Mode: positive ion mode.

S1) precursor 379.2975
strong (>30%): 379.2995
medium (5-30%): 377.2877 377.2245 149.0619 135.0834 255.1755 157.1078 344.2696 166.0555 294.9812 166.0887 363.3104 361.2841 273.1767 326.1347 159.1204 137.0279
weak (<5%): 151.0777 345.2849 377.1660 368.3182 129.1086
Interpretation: Tentative composition C22H39N2O3+. This scan alone may not settle the call. It comes off at 5.0 min.

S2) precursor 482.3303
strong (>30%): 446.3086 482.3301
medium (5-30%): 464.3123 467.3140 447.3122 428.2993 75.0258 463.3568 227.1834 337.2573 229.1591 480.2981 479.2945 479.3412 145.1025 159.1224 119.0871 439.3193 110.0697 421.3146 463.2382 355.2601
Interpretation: [M+H]+ of C27H47NO4S; a weak lead is CSCCNC(=O)CCC(C)C1CCC2C3C(O)CC4CC(O)CCC4(C)C3CC(O)C12C or something close to it. This scan alone may not settle the call. Estimated probability 0.51. It comes off at 5.2 min.
Possible structures for C27H47NO4S [M+H]+ (probability): CSCCNC(=O)CCC(C)C1CCC2C3C(O)CC4CC(O)CCC4(C)C3CC(O)C12C 33%; CSCCNC(=O)CCC(C)C1CCC2C3C(O)C(O)C4CC(O)CCC4(C)C3CCC12C 10%; not listed 57%
Fragment ions: 75.0258: C3H7S+; 119.0871: C9H11+; 145.1025: C11H13+; 159.1224: C9H19S+; 229.1591: C16H21O+; 421.3146: C26H45O2S+ (CH3NO2 lost); 428.2993: C27H42NOS+ (3 H2O lost); 446.3086: C27H44NO2S+ (2 H2O lost); 482.3301: precursor

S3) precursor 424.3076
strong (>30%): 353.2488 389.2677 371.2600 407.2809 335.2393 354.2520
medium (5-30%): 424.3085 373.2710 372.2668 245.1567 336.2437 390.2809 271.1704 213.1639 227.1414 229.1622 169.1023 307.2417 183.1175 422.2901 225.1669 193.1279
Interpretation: Likely 3-alpha-7-beta-12-keto, CC(CCC(=O)O)C1CCC2C3C(O)CC4CC(O)CCC4(C)C3CC(=O)C12C or a close isomer (C24H38O5, [M+NH4]+). Estimated probability 0.87. It comes off at 5.2 min.
Possible structures for C24H38O5 [M+NH4]+ (probability): 3-alpha-7-beta-12-keto, CC(CCC(=O)O)C1CCC2C3C(O)CC4CC(O)CCC4(C)C3CC(=O)C12C 48%; 3alpha,12beta-Dihydroxy-11-oxo-5beta-cholan-24-oic Acid, CC(CCC(=O)O)C1CCC2C3CCC4CC(O)CCC4(C)C3C(=O)C(O)C12C 3%; not listed 49%
Fragment ions: 169.1023: C13H13+; 183.1175: C14H15+; 213.1639: C16H21+; 225.1669: C17H21+ (C7H21NO5 lost); 229.1622: C16H21O+ (C8H21NO4 lost); 307.2417: C23H31+ (CH11NO5 lost); 335.2393: C24H31O+ (H11NO4 lost); 353.2488: C24H33O2+ (H9NO3 lost); 371.2600: C24H35O3+ (2 H2O + NH3 lost); 389.2677: C24H37O4+ (H2O + NH3 lost); 407.2809: C24H39O5+ (NH3 lost); 424.3085: precursor

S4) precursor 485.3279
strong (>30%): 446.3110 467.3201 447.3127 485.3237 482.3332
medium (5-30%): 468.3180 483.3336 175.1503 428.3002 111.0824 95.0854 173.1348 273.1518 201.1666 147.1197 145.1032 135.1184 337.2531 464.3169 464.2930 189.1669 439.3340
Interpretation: Tentative composition C30H45O5+. This scan alone may not settle the call. Estimated probability 0.81. It comes off at 5.2 min.
Fragment ions: 95.0854: C7H11+; 111.0824: C7H11O+; 135.1184: C10H15+; 145.1032: C11H13+; 173.1348: C13H17+; 175.1503: C13H19+; 189.1669: C14H21+; 201.1666: C15H21+; 273.1518: C17H21O3+; 337.2531: C24H33O+ (C6H12O4 lost); 447.3127: C27H43O5+ (C3H2 lost); 467.3201: C30H43O4+ (H2O lost); 485.3237: precursor

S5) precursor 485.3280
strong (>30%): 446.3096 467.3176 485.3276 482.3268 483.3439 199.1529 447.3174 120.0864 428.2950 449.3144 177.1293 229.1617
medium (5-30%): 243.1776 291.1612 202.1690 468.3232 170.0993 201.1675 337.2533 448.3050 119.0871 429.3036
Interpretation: Tentative composition C30H45O5+. Estimated probability 0.88. It comes off at 5.2 min.
Fragment ions: 119.0871: C9H11+; 177.1293: C12H17O+; 229.1617: C16H21O+; 243.1776: C17H23O+; 291.1612: C17H23O4+ (C13H22O lost); 337.2533: C24H33O+ (C6H12O4 lost); 429.3036: C27H41O4+ (C3H4O lost); 447.3174: C27H43O5+ (C3H2 lost); 467.3176: C30H43O4+ (H2O lost); 485.3276: precursor

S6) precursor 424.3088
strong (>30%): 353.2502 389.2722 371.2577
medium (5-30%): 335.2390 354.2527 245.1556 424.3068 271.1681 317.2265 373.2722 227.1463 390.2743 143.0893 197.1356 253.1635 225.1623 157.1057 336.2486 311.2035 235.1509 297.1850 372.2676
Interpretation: Likely 7-Ketodeoxycholic acid, CC(CCC(=O)O)C1CCC2C3C(=O)CC4CC(O)CCC4(C)C3CC(O)C12C or a close isomer (C24H38O5, [M+NH4]+). Estimated probability 0.81. It comes off at 5.2 min.
Possible structures for C24H38O5 [M+NH4]+ (probability): 7-Ketodeoxycholic acid, CC(CCC(=O)O)C1CCC2C3C(=O)CC4CC(O)CCC4(C)C3CC(O)C12C 45%; not listed 55%
Fragment ions: 197.1356: C15H17+; 227.1463: C16H19O+ (C8H23NO4 lost); 311.2035: C21H27O2+ (C3H15NO3 lost); 335.2390: C24H31O+ (H11NO4 lost); 353.2502: C24H33O2+ (H9NO3 lost); 371.2577: C24H35O3+ (2 H2O + NH3 lost); 389.2722: C24H37O4+ (H2O + NH3 lost); 424.3068: precursor

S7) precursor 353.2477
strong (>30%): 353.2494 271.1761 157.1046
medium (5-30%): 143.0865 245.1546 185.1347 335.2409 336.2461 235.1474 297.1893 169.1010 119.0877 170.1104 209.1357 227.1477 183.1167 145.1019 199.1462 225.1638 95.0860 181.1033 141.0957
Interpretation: The ion is C24H33O2+. May be an in-source fragment. Estimated probability 1.00. It comes off at 5.2 min.
Fragment ions: 95.0860: C7H11+; 119.0877: C9H11+; 143.0865: C11H11+; 145.1019: C11H13+; 169.1010: C13H13+ (C11H20O2 lost); 181.1033: C14H13+ (C10H20O2 lost); 183.1167: C14H15+ (C10H18O2 lost); 185.1347: C14H17+ (C10H16O2 lost); 209.1357: C16H17+ (C8H16O2 lost); 225.1638: C17H21+ (C7H12O2 lost); 235.1474: C18H19+ (C6H14O2 lost); 245.1546: C16H21O2+ (C8H12 lost); 297.1893: C20H25O2+ (C4H8 lost); 335.2409: C24H31O+ (H2O lost); 353.2494: precursor

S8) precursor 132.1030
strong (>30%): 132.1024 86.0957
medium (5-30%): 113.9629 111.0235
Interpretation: [M+H]+ of C6H13NO2; a weak lead is Leucine, CC(C)CC(N)C(=O)O or something close to it. Likely class: Carboxylic acids and derivatives. Estimated probability 0.55. It comes off at 4.9 min.
Possible structures for C6H13NO2 [M+H]+ (probability): Leucine, CC(C)CC(N)C(=O)O 55%; Isoleucine, CCC(C)C(N)C(=O)O 6%; not listed 39%
Fragment ions: 86.0957: C5H12N+ (CH2O2 lost); 132.1024: precursor

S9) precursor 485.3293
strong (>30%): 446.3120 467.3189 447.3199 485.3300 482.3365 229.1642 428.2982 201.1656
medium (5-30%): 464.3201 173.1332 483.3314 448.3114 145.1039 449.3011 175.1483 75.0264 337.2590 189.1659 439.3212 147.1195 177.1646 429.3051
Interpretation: Tentative composition C30H45O5+. This scan alone may not settle the call. It comes off at 5.2 min.

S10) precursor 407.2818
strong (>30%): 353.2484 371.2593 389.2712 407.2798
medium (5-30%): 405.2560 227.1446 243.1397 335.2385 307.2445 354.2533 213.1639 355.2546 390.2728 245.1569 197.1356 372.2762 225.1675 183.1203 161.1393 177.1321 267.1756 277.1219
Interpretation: Ion C24H39O5+, likely [M+H]+ of C24H38O5; structure open. Estimated probability 0.71. It comes off at 5.2 min.
Possible structures for C24H38O5 [M+H]+ (probability): 3-alpha-7-beta-12-keto, CC(CCC(=O)O)C1CCC2C3C(O)CC4CC(O)CCC4(C)C3CC(=O)C12C 7%; 7-Ketodeoxycholic acid, CC(CCC(=O)O)C1CCC2C3C(=O)CC4CC(O)CCC4(C)C3CC(O)C12C 4%; not listed 89%
Fragment ions: 197.1356: C15H17+; 213.1639: C16H21+ (C8H18O5 lost); 245.1569: C16H21O2+ (C8H18O3 lost); 307.2445: C23H31+ (CH8O5 lost); 335.2385: C24H31O+ (H8O4 lost); 353.2484: C24H33O2+ (3 H2O lost); 371.2593: C24H35O3+ (2 H2O lost); 389.2712: C24H37O4+ (H2O lost); 407.2798: precursor

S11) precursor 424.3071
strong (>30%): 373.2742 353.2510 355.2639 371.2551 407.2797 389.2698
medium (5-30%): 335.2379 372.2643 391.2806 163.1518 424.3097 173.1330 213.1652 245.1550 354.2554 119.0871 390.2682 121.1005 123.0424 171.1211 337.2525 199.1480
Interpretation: The ion is C24H42NO5+. It comes off at 5.3 min.

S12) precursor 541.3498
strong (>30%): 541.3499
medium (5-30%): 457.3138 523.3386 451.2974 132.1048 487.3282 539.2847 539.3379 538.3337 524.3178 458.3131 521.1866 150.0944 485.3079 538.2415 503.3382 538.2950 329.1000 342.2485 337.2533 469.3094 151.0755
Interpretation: Tentative composition C31H50NaO6+. This scan alone may not settle the call. It comes off at 5.0 min.

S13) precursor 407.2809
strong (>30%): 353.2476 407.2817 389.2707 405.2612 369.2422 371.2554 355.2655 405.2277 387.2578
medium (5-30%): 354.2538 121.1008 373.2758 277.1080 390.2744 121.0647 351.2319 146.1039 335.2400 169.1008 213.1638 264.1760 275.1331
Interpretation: Tentative composition C24H39O5+. It comes off at 5.0 min.

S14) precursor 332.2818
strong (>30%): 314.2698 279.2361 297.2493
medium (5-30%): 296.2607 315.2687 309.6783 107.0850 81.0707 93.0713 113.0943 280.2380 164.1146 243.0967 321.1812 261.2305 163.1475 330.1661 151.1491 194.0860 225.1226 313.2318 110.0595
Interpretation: Tentative composition C18H38NO4+. Estimated probability 0.81. It comes off at 5.1 min.
Fragment ions: 81.0707: C6H9+; 93.0713: C7H9+; 107.0850: C8H11+; 110.0595: C6H8NO+; 151.1491: C11H19+ (C7H19NO4 lost); 163.1475: C12H19+ (C6H19NO4 lost); 279.2361: C18H31O2+ (2 H2O + NH3 lost); 296.2607: C18H34NO2+ (2 H2O lost); 314.2698: C18H36NO3+ (H2O lost)

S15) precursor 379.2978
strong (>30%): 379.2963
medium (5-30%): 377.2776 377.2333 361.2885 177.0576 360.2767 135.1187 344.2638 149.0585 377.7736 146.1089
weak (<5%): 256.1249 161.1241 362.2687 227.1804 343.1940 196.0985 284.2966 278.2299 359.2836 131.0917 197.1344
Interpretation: Tentative composition C22H39N2O3+. This scan alone may not settle the call. It comes off at 5.0 min.

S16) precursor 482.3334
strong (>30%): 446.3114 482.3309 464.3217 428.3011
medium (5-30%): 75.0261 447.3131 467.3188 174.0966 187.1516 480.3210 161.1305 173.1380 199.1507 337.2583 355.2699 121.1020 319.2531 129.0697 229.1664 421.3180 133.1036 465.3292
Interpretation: [M+H]+ of C27H47NO4S; a weak lead is CSCCNC(=O)CCC(C)C1CCC2C3C(O)CC4CC(O)CCC4(C)C3CC(O)C12C or something close to it. This scan alone may not settle the call. Estimated probability 0.51. It comes off at 5.2 min.
Possible structures for C27H47NO4S [M+H]+ (probability): CSCCNC(=O)CCC(C)C1CCC2C3C(O)CC4CC(O)CCC4(C)C3CC(O)C12C 33%; CSCCNC(=O)CCC(C)C1CCC2C3C(O)C(O)C4CC(O)CCC4(C)C3CCC12C 10%; not listed 57%
Fragment ions: 75.0261: C3H7S+; 121.1020: C9H13+; 129.0697: C10H9+; 173.1380: C10H21S+; 174.0966: C8H16NOS+; 187.1516: C11H23S+; 355.2699: C21H39O2S+ (C6H9NO2 lost); 421.3180: C26H45O2S+ (CH3NO2 lost); 428.3011: C27H42NOS+ (3 H2O lost); 446.3114: C27H44NO2S+ (2 H2O lost); 464.3217: C27H46NO3S+ (H2O lost); 482.3309: precursor

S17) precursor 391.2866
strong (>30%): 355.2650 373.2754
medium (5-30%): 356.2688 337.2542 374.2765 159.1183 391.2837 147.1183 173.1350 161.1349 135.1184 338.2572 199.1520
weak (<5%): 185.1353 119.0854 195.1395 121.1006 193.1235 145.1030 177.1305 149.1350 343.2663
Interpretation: Likely cholic acid, CC(CCC(=O)O)C1CCC2C3C(O)CC4CC(O)CCC4(C)C3CC(O)C12C or a close isomer (C24H40O5, [M+H-H2O]+). Estimated probability 0.76. It comes off at 5.1 min.
Possible structures (probability): cholic acid, CC(CCC(=O)O)C1CCC2C3C(O)CC4CC(O)CCC4(C)C3CC(O)C12C as [M+H-H2O]+ 36%; CC(CCC(=O)O)C1CCC2C3CCC4CC(O)CCC4(C)C34OC4CC12C as [M+H]+ 4%; 3beta-Hydroxy-11-oxo-5beta-cholan-24-oic Acid, CC(CCC(=O)O)C1CCC2C3CCC4CC(O)CCC4(C)C3C(=O)CC12C as [M+H]+ 4%; CC(CCC(=O)O)C1CCC2C3C(O)CC4CC(O)CCC4(C)C3C(O)CC12C as [M+H-H2O]+ 4%; 3alpha,12alpha,15alpha-Trihydroxy-5beta-cholan-24-oic Acid, CC(CCC(=O)O)C1CC(O)C2C3CCC4CC(O)CCC4(C)C3CC(O)C12C as [M+H-H2O]+ 4%; not listed 48%
Fragment ions: 119.0854: C9H11+; 135.1184: C10H15+; 147.1183: C11H15+; 159.1183: C12H15+; 161.1349: C12H17+; 173.1350: C13H17+; 185.1353: C14H17+; 337.2542: C24H33O+ (3 H2O lost); 355.2650: C24H35O2+ (2 H2O lost); 373.2754: C24H37O3+ (H2O lost); 391.2837: precursor

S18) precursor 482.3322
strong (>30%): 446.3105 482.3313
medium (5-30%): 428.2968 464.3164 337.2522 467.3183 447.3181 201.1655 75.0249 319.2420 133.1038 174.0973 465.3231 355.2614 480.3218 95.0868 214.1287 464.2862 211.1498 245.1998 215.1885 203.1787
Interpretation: [M+H]+ of C27H47NO4S; a weak lead is CSCCNC(=O)CCC(C)C1CCC2C3C(O)CC4CC(O)CCC4(C)C3CC(O)C12C or something close to it. Likely class: Steroids and steroid derivatives. This scan alone may not settle the call. Estimated probability 0.52. It comes off at 5.2 min.
Possible structures for C27H47NO4S [M+H]+ (probability): CSCCNC(=O)CCC(C)C1CCC2C3C(O)CC4CC(O)CCC4(C)C3CC(O)C12C 37%; CSCCNC(=O)CCC(C)C1CCC2C3C(O)C(O)C4CC(O)CCC4(C)C3CCC12C 11%; not listed 52%
Fragment ions: 95.0868: C7H11+; 174.0973: C8H16NOS+; 201.1655: C15H21+; 203.1787: C15H23+; 211.1498: C16H19+; 214.1287: C11H20NOS+; 319.2420: C24H31+ (C3H17NO4S lost); 337.2522: C24H33O+ (C3H15NO3S lost); 355.2614: C24H35O2+ (C3H13NO2S lost); 446.3105: C27H44NO2S+ (2 H2O lost); 482.3313: precursor

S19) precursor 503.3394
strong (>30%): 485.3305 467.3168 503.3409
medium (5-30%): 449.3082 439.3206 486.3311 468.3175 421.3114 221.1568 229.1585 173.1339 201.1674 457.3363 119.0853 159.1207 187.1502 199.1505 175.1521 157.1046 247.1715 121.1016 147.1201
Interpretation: Ion C30H47O6+, likely [M+H]+ of C30H46O6; structure open. Estimated probability 0.75. It comes off at 5.2 min.
Fragment ions: 119.0853: C9H11+; 121.1016: C9H13+; 173.1339: C13H17+; 187.1502: C14H19+; 199.1505: C15H19+; 221.1568: C14H21O2+; 229.1585: C16H21O+; 247.1715: C16H23O2+; 421.3114: C29H41O2+ (CH6O4 lost); 439.3206: C29H43O3+ (CH2O2 + H2O lost); 449.3082: C30H41O3+ (3 H2O lost); 457.3363: C29H45O4+ (CH2O2 lost); 467.3168: C30H43O4+ (2 H2O lost); 485.3305: C30H45O5+ (H2O lost); 503.3409: precursor

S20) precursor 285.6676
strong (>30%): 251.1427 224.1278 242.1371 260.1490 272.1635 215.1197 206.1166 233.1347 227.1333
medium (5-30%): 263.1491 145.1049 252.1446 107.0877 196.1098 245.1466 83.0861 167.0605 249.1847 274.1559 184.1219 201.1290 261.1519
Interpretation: Small ions: 83.0861 C6H11+. It comes off at 5.0 min.

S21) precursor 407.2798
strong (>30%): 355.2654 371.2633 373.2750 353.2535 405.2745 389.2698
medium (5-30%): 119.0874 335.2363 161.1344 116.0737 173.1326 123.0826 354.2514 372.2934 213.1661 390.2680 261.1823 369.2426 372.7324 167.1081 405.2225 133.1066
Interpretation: Tentative composition C24H39O5+. It comes off at 5.0 min.

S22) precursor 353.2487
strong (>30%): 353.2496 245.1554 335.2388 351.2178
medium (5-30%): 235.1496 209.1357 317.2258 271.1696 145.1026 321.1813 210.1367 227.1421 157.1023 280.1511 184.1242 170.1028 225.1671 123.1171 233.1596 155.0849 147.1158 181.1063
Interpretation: Tentative composition C24H33O2+. May be an in-source fragment. Estimated probability 0.59. It comes off at 5.2 min.
Fragment ions: 123.1171: C9H15+; 145.1026: C11H13+; 147.1158: C11H15+; 155.0849: C12H11+ (C12H22O2 lost); 157.1023: C12H13+ (C12H20O2 lost); 209.1357: C16H17+ (C8H16O2 lost); 225.1671: C17H21+ (C7H12O2 lost); 227.1421: C16H19O+ (C8H14O lost); 235.1496: C18H19+ (C6H14O2 lost); 245.1554: C16H21O2+ (C8H12 lost); 271.1696: C18H23O2+ (C6H10 lost); 317.2258: C24H29+ (2 H2O lost); 335.2388: C24H31O+ (H2O lost); 353.2496: precursor

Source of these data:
Organism: Mus musculus
MS platform: maXis
Method: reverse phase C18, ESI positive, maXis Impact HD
Material: feces
Health: obese, CD8KO
Treatment: normal chow diet
Strain: C57Bl/6
Extract: ethanol-water (9:1)
Time: 11 months
Antibiotics: none
Genotype: Cd8a knockout
Title: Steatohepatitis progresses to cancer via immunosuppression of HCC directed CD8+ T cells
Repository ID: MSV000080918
